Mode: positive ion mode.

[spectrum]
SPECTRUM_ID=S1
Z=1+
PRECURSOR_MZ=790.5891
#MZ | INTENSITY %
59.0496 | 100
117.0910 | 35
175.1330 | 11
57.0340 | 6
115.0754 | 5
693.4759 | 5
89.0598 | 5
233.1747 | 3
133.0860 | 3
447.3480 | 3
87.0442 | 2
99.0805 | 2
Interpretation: Likely CC(O)COC(C)COC(C)COC(C)COC(C)COC(C)COC(C)COC(C)COC(C)COC(C)COC(C)COC(C)COC(C)CO (C39H80O14, [M+NH4]+). Likely class: Organooxygen compounds. RT 362 s.
Ranked candidates for C39H80O14 [M+NH4]+: CC(O)COC(C)COC(C)COC(C)COC(C)COC(C)COC(C)COC(C)COC(C)COC(C)COC(C)COC(C)COC(C)CO 0.77; other 0.23
Peak formulas, by exact mass: 57.0340 C3H5O+; 59.0496 C3H7O+; 89.0598 C4H9O2+ (piece *COC(C)CO); 115.0754 C6H11O2+; 117.0910 C6H13O2+; 175.1330 C9H19O3+

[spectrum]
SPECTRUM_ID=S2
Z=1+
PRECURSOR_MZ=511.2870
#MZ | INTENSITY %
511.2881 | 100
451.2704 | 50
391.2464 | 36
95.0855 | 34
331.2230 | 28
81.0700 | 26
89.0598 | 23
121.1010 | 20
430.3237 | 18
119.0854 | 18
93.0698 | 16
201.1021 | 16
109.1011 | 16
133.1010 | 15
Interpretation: Neutral losses: C6H12O6 to 331.2230. Small ions: 121.1010 C9H13+, 119.0854 C9H11+, 109.1011 C8H13+, 95.0855 C7H11+, 93.0698 C7H9+, 89.0598 C4H9O2+, 81.0700 C6H9+. Candidate ion formulas, none certain: C25H44NaO9+, score 0.15. RT 349 s.

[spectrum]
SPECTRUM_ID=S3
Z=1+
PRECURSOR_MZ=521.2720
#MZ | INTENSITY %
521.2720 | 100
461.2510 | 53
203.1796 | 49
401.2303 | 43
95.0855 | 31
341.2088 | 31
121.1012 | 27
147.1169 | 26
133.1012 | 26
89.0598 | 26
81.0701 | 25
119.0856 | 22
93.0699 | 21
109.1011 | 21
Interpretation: Best ion formula, uncertain: C26H42NaO9+. RT 358 s.
Peak formulas, by exact mass: 81.0701 C6H9+; 89.0598 C4H9O2+; 93.0699 C7H9+; 95.0855 C7H11+; 109.1011 C8H13+; 119.0856 C9H11+; 121.1012 C9H13+; 147.1169 C11H15+; 203.1796 C15H23+; 341.2088 C20H30NaO3+; 461.2510 C24H38NaO7+; 521.2720 precursor

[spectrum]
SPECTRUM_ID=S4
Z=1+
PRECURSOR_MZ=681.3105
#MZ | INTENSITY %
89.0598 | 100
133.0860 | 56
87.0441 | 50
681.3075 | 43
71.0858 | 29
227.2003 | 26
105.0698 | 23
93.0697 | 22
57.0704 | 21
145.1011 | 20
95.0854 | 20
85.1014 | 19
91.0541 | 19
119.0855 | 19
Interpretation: Small ions: 145.1011 C11H13+, 119.0855 C9H11+, 105.0698 C8H9+, 95.0854 C7H11+, 93.0697 C7H9+, 91.0541 C7H7+, 89.0598 C4H9O2+, 87.0441 C4H7O2+, 85.1014 C6H13+, 71.0858 C5H11+, 57.0704 C4H9+. RT 355 s.

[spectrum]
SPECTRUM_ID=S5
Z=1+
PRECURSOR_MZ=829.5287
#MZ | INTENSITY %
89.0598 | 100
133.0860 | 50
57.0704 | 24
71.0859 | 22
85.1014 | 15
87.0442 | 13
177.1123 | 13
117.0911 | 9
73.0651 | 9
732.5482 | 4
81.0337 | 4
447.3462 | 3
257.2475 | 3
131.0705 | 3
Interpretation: Small ions: 117.0911 C6H13O2+, 89.0598 C4H9O2+, 87.0442 C4H7O2+, 85.1014 C6H13+, 73.0651 C4H9O+, 71.0859 C5H11+, 57.0704 C4H9+. RT 361 s.

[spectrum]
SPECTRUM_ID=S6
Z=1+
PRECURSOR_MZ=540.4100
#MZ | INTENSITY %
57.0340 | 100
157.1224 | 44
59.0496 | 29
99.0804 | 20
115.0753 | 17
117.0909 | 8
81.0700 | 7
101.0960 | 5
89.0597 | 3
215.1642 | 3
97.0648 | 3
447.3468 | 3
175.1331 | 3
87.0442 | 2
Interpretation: Likely formula C27H54O9 ([M+NH4]+, ion C27H58NO9+). Likely class: Organooxygen compounds. RT 351 s.
Ranked candidates for C27H54O9 [M+NH4]+: C=CCOCC(C)OCC(C)OCC(C)OCC(C)OCC(C)OCC(C)OCC(C)OCC(C)O (in silico) 0.19; C=CCOC(C)COC(C)COC(C)COC(C)COC(C)COC(C)COC(C)COC(C)CO (in silico) 0.03; other 0.78
Peak formulas, by exact mass: 57.0340 C3H5O+; 59.0496 C3H7O+; 81.0700 C6H9+; 99.0804 C6H11O+; 101.0960 C6H13O+; 115.0753 C6H11O2+; 117.0909 C6H13O2+; 157.1224 C9H17O2+

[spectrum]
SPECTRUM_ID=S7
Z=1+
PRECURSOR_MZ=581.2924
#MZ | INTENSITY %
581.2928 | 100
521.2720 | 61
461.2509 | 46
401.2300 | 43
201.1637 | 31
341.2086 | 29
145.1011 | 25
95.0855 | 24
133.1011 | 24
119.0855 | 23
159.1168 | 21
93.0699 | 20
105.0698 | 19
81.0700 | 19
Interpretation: Likely formula C28H46O11 ([M+Na]+, ion C28H46NaO11+). This ion alone may not settle the call. RT 349 s.
Peak formulas, by exact mass: 81.0700 C6H9+; 93.0699 C7H9+; 95.0855 C7H11+; 105.0698 C8H9+; 119.0855 C9H11+; 145.1011 C11H13+; 159.1168 C12H15+; 201.1637 C15H21+; 341.2086 C20H30NaO3+; 401.2300 C22H34NaO5+; 461.2509 C24H38NaO7+; 521.2720 C26H42NaO9+; 581.2928 precursor

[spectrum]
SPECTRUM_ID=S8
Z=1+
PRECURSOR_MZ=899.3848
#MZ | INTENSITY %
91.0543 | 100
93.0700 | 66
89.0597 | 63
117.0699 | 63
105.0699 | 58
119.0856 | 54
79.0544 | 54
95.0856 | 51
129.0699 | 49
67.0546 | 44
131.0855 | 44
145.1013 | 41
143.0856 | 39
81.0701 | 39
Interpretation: Small ions: 145.1013 C11H13+, 143.0856 C11H11+, 131.0855 C10H11+, 129.0699 C10H9+, 119.0856 C9H11+, 117.0699 C9H9+, 105.0699 C8H9+, 95.0856 C7H11+, 93.0700 C7H9+, 91.0543 C7H7+, 89.0597 C4H9O2+, 81.0701 C6H9+, 79.0544 C6H7+, 67.0546 C5H7+. RT 363 s.

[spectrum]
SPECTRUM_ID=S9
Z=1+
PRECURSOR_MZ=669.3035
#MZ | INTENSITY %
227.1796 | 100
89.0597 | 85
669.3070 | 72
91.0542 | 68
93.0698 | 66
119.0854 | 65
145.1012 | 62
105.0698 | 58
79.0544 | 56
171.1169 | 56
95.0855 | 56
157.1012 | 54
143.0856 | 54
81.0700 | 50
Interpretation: Small ions: 171.1169 C13H15+, 157.1012 C12H13+, 145.1012 C11H13+, 143.0856 C11H11+, 119.0854 C9H11+, 105.0698 C8H9+, 95.0855 C7H11+, 93.0698 C7H9+, 91.0542 C7H7+, 89.0597 C4H9O2+, 81.0700 C6H9+, 79.0544 C6H7+. Candidate ion formulas, none certain: C40H45O9+, score 0.16. RT 355 s.

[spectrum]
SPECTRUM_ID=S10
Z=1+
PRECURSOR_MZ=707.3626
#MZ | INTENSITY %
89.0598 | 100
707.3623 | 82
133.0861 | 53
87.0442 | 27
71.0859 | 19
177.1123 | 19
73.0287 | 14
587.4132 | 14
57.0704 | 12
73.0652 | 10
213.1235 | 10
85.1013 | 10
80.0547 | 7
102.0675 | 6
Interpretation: Candidate ion formulas, none certain: C37H55O13+, score 0.58. If right, neutral C37H54O13, [M+H]+. Assuming C37H55O13+: fragments: 177.1123 C8H17O4+, 89.0598 C4H9O2+, 87.0442 C4H7O2+, 85.1013 C6H13+, 73.0652 C4H9O+, 73.0287 C3H5O2+, 71.0859 C5H11+, 57.0704 C4H9+. RT 359 s.

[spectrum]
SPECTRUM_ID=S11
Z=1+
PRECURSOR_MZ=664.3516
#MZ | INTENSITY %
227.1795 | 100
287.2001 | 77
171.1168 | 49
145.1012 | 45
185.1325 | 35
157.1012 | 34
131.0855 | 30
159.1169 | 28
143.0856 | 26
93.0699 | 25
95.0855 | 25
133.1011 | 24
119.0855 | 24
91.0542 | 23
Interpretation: Small ions: 171.1168 C13H15+, 159.1169 C12H15+, 157.1012 C12H13+, 145.1012 C11H13+, 143.0856 C11H11+, 131.0855 C10H11+, 119.0855 C9H11+, 95.0855 C7H11+, 93.0699 C7H9+, 91.0542 C7H7+. Candidate ion formulas, none certain: C31H54NO14+, score 0.33. RT 357 s.

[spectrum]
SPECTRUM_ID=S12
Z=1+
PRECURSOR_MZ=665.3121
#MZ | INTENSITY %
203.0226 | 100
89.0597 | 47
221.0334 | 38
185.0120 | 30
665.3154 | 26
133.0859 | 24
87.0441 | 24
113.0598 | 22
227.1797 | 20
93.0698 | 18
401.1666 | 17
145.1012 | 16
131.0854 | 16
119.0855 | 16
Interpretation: Likely formula C32H50O13 ([M+Na]+, ion C32H50NaO13+). This ion alone may not settle the call. RT 352 s.
Peak formulas, by exact mass: 87.0441 C4H7O2+; 89.0597 C4H9O2+; 93.0698 C7H9+; 113.0598 C6H9O2+; 119.0855 C9H11+; 131.0854 C10H11+; 145.1012 C11H13+; 227.1797 C17H23+; 401.1666 C15H29O12+; 665.3154 precursor

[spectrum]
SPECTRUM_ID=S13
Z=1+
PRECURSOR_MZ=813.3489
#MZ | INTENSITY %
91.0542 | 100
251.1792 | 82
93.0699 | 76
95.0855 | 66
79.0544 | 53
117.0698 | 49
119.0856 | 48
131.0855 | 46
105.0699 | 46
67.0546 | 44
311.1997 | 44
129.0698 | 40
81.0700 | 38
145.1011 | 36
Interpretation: Small ions: 145.1011 C11H13+, 131.0855 C10H11+, 129.0698 C10H9+, 119.0856 C9H11+, 117.0698 C9H9+, 105.0699 C8H9+, 95.0855 C7H11+, 93.0699 C7H9+, 91.0542 C7H7+, 81.0700 C6H9+, 79.0544 C6H7+, 67.0546 C5H7+. RT 354 s.

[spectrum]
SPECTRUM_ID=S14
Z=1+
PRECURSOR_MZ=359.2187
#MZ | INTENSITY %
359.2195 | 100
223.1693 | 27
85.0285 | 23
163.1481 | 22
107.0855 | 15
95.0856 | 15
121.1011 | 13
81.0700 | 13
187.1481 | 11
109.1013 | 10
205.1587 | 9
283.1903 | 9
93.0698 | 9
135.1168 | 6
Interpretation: Small ions: 163.1481 C12H19+, 135.1168 C10H15+, 121.1011 C9H13+, 109.1013 C8H13+, 107.0855 C8H11+, 95.0856 C7H11+, 93.0698 C7H9+, 85.0285 C4H5O2+, 81.0700 C6H9+. Candidate ion formulas, none certain: C17H31N2O6+, score 0.08. RT 349 s.

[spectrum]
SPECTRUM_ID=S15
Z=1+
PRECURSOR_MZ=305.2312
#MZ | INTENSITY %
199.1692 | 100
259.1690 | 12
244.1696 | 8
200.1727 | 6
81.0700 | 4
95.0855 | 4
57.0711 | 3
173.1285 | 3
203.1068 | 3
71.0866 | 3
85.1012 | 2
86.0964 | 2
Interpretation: Likely 2-[2-(2-hydroxyethoxy)ethoxy]ethyl decanoate, CCCCCCCCCC(=O)OCCOCCOCCO (C16H32O5, [M+H]+). Likely class: Fatty Acyls. RT 353 s.
Ranked candidates for C16H32O5 [M+H]+: 2-[2-(2-hydroxyethoxy)ethoxy]ethyl decanoate, CCCCCCCCCC(=O)OCCOCCOCCO 0.76; other 0.24
Peak formulas, by exact mass: 81.0700 C6H9+; 199.1692 C12H23O2+ (piece *CCOC(=O)CCCCCCCCC)

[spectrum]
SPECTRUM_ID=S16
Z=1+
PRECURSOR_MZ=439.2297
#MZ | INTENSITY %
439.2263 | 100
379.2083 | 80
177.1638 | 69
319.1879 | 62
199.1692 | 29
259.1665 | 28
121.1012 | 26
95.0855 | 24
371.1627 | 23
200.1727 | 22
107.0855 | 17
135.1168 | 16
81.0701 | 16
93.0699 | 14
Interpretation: Neutral losses: C2H4O2 to 379.2083, C6H12O6 to 259.1665. Small ions: 135.1168 C10H15+, 121.1012 C9H13+, 107.0855 C8H11+, 95.0855 C7H11+, 93.0699 C7H9+, 81.0701 C6H9+. Candidate ion formulas, none certain: C21H36NaO8+, score 0.17. RT 354 s.

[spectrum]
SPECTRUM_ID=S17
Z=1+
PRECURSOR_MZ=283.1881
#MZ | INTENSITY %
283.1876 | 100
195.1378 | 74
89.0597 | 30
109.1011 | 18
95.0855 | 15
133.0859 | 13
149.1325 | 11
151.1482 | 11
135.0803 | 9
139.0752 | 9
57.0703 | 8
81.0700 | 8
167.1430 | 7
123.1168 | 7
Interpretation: Likely formula C14H28O4 ([M+Na]+, ion C14H28NaO4+). RT 351 s.
Peak formulas, by exact mass: 57.0703 C4H9+; 81.0700 C6H9+; 95.0855 C7H11+; 109.1011 C8H13+; 123.1168 C9H15+; 135.0803 C9H11O+; 139.0752 C8H11O2+; 149.1325 C11H17+; 151.1482 C11H19+; 167.1430 C11H19O+; 195.1378 C12H19O2+; 283.1876 precursor

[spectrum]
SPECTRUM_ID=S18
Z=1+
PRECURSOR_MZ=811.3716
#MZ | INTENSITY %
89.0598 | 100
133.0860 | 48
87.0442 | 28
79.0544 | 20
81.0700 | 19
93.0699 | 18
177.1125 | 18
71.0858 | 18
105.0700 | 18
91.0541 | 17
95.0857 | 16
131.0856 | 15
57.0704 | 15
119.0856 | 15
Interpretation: Small ions: 131.0856 C10H11+, 119.0856 C9H11+, 105.0700 C8H9+, 95.0857 C7H11+, 93.0699 C7H9+, 91.0541 C7H7+, 89.0598 C4H9O2+, 87.0442 C4H7O2+, 81.0700 C6H9+, 79.0544 C6H7+, 71.0858 C5H11+, 57.0704 C4H9+. RT 358 s.

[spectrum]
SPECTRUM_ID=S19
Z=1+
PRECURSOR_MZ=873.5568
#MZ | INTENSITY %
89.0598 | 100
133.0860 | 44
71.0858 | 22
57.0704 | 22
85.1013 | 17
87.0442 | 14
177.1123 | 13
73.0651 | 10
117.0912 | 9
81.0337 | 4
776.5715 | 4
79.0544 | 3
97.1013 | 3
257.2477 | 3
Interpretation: Small ions: 117.0912 C6H13O2+, 89.0598 C4H9O2+, 87.0442 C4H7O2+, 85.1013 C6H13+, 73.0651 C4H9O+, 71.0858 C5H11+, 57.0704 C4H9+. RT 361 s.

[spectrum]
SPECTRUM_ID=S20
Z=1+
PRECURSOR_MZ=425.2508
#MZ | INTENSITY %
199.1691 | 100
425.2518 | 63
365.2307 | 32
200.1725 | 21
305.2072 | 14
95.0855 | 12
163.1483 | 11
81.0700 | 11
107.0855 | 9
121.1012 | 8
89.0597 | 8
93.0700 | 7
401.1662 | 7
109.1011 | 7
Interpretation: Likely formula C21H38O7 ([M+Na]+, ion C21H38NaO7+). This scan alone may not settle the call. RT 354 s.
Peak formulas, by exact mass: 81.0700 C6H9+; 89.0597 C4H9O2+; 93.0700 C7H9+; 95.0855 C7H11+; 107.0855 C8H11+; 109.1011 C8H13+; 121.1012 C9H13+; 163.1483 C12H19+; 199.1691 C12H23O2+; 305.2072 C17H30NaO3+; 365.2307 C19H34NaO5+; 425.2518 precursor

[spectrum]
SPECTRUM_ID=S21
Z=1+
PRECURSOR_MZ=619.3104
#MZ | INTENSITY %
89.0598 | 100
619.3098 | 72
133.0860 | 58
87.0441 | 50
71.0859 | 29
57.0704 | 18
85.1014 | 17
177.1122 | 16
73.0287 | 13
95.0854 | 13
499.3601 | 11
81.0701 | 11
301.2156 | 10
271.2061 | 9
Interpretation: Candidate ion formulas, none certain: C33H47O11+, score 0.74. If right, neutral C33H46O11, [M+H]+. Assuming C33H47O11+: main product ions: 301.2156 C20H29O2+, 271.2061 C19H27O+, 177.1122 C8H17O4+, 95.0854 C7H11+, 89.0598 C4H9O2+, 87.0441 C4H7O2+, 85.1014 C6H13+, 81.0701 C6H9+, 73.0287 C3H5O2+, 71.0859 C5H11+, 57.0704 C4H9+. RT 356 s.

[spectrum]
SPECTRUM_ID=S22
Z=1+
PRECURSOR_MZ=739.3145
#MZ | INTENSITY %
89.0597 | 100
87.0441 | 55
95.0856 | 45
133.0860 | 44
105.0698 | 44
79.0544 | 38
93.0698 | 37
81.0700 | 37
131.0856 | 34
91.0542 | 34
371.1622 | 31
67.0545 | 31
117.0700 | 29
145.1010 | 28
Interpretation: Candidate ion formulas, none certain: C29H56O19P+, score 0.67; C34H52NaO16+, score 0.20; C36H51O16+, score 0.13. If right, neutral C29H55O19P, [M+H]+. Assuming C29H56O19P+: main product ions: 371.1622 C18H28O6P+, 145.1010 C11H13+, 131.0856 C10H11+, 117.0700 C9H9+, 105.0698 C8H9+, 95.0856 C7H11+, 93.0698 C7H9+, 91.0542 C7H7+, 89.0597 C4H9O2+, 87.0441 C4H7O2+, 81.0700 C6H9+, 79.0544 C6H7+, 67.0545 C5H7+. RT 351 s.

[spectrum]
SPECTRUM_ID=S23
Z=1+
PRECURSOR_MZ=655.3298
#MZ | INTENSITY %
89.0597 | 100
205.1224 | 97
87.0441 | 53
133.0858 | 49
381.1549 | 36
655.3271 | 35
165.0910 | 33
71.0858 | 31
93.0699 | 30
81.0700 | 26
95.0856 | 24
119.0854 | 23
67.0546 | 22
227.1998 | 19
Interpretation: Small ions: 119.0854 C9H11+, 95.0856 C7H11+, 93.0699 C7H9+, 89.0597 C4H9O2+, 87.0441 C4H7O2+, 81.0700 C6H9+, 71.0858 C5H11+, 67.0546 C5H7+. Candidate ion formulas, none certain: C33H51O13+, score 0.21. RT 353 s.

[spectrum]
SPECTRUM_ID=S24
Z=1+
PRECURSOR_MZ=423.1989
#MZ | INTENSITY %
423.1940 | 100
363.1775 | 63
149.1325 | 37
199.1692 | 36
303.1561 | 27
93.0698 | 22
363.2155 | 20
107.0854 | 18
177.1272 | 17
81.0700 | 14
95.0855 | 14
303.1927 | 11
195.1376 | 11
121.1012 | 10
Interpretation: Neutral losses: C2H4O2 to 363.1775. Small ions: 149.1325 C11H17+, 121.1012 C9H13+, 107.0854 C8H11+, 95.0855 C7H11+, 93.0698 C7H9+, 81.0700 C6H9+. Candidate ion formulas, none certain: C20H32NaO8+, score 0.19. RT 356 s.

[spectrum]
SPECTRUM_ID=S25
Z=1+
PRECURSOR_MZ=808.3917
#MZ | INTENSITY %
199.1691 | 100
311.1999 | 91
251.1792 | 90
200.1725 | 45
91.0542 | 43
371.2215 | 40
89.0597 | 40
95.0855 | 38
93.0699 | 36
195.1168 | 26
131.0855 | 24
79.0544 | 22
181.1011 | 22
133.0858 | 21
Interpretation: Small ions: 131.0855 C10H11+, 95.0855 C7H11+, 93.0699 C7H9+, 91.0542 C7H7+, 89.0597 C4H9O2+, 79.0544 C6H7+. RT 355 s.

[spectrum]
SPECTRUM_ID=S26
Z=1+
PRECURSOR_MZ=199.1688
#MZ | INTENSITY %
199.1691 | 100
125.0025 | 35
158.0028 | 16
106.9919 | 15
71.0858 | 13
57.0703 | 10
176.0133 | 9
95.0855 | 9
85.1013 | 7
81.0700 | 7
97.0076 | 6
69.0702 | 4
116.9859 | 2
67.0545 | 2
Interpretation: Best ion formula, uncertain: C12H23O2+. This scan alone may not settle the call. RT 353 s.

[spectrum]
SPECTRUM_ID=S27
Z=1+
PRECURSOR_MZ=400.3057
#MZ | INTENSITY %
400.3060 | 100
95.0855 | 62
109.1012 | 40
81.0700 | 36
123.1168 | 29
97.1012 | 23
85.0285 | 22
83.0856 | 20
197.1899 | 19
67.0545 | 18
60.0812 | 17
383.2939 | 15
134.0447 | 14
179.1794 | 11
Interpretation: Likely formula C22H41NO5 ([M+H]+, ion C22H42NO5+). RT 355 s.
Peak formulas, by exact mass: 60.0812 C3H10N+; 67.0545 C5H7+; 81.0700 C6H9+; 83.0856 C6H11+; 85.0285 C4H5O2+; 95.0855 C7H11+; 97.1012 C7H13+; 109.1012 C8H13+; 123.1168 C9H15+; 134.0447 C4H8NO4+; 179.1794 C13H23+; 197.1899 C13H25O+; 400.3060 precursor

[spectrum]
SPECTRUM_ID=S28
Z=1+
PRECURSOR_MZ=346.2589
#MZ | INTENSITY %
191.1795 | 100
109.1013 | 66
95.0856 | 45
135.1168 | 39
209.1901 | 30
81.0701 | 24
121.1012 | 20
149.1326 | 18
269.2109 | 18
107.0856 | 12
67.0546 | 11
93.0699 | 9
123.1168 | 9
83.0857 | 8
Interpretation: Likely formula C18H32O5 ([M+NH4]+, ion C18H36NO5+). RT 358 s.
Peak formulas, by exact mass: 67.0546 C5H7+; 81.0701 C6H9+; 83.0857 C6H11+; 93.0699 C7H9+; 95.0856 C7H11+; 107.0856 C8H11+; 109.1013 C8H13+; 121.1012 C9H13+; 123.1168 C9H15+; 135.1168 C10H15+; 149.1326 C11H17+; 209.1901 C14H25O+; 269.2109 C16H29O3+

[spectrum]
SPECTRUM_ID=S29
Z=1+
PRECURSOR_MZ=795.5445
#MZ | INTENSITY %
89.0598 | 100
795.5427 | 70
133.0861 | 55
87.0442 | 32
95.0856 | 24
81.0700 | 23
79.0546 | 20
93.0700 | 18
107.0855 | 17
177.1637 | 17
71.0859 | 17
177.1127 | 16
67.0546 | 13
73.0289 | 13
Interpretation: Likely CC(O)COC(C)COC(C)COC(C)COC(C)COC(C)COC(C)COC(C)COC(C)COC(C)COC(C)COC(C)COC(C)CO (C39H80O14, [M+Na]+). Likely class: Organooxygen compounds. This ion alone may not settle the call. RT 363 s.
Peak formulas, by exact mass: 67.0546 C5H7+; 71.0859 C5H11+; 73.0289 C3H5O2+; 79.0546 C6H7+; 81.0700 C6H9+; 87.0442 C4H7O2+; 89.0598 C4H9O2+ (piece *COC(C)CO); 93.0700 C7H9+; 95.0856 C7H11+; 107.0855 C8H11+; 177.1127 C8H17O4+; 177.1637 C13H21+; 795.5427 precursor

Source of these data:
Sample origin: Homo sapiens
Instrument: Q Exactive
Study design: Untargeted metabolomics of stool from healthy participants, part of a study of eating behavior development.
Method: C18 RP-UHPLC, Q Exactive, positive mode
Material: stool
Extract: ethanol-water (9:1)
Clinical group: healthy
Data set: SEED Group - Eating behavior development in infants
